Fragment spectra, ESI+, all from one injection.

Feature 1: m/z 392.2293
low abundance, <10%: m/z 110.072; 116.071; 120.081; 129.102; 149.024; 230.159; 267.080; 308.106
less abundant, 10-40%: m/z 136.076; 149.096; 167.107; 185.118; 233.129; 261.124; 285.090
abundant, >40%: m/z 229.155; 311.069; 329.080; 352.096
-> Low-mass fragments fit 149.096 C10H13O+, 136.076 C8H10NO+, 129.102 C6H13N2O+, 120.081 C8H10N+, 116.071 C5H10NO2+. Commonly read as 136.076 (tyrosine immonium), though other structures fit. No confident formula. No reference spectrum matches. Retention time: 2.4 min.

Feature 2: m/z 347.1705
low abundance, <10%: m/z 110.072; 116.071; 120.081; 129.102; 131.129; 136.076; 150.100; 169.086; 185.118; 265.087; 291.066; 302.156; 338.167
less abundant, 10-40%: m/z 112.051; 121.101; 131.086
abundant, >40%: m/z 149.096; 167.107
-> Losses from the precursor: C6H12O6 to 167.107. Ion C16H27O8+, likely [M+H]+ of C16H26O8; structure open. Retention time: 2.4 min.
Chance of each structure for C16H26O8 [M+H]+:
  nepetaside, CC1COC(=O)C2C(C)C(OC3OC(CO)C(O)C(O)C3O)CC12 0.14
  Picrocrocinic acid, CC1=C(C(=O)O)C(C)(C)CC(OC2OC(CO)C(O)C(O)C2O)C1 0.06
  CC1=CCC(C(C)(O)COC2OC(CO)C(O)C(O)C2O)CC1=O 0.04
  something else 0.76

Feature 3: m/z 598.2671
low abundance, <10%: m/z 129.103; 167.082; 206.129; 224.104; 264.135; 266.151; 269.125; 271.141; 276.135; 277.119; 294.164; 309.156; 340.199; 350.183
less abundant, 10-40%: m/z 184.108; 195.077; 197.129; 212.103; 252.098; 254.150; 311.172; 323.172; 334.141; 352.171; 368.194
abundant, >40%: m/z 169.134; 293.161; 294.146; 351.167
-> Low-mass fragments fit 169.134 C9H17N2O+, 129.103 C6H13N2O+. No confident formula. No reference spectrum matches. Retention time: 2.5 min.

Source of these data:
Species: Streptomyces sp.
Mass spectrometer: Q Exactive
Medium: ISP-2 agar
Material: culture extract
Method: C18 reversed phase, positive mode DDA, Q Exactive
Extract: methanol
Time: 14 days
Project: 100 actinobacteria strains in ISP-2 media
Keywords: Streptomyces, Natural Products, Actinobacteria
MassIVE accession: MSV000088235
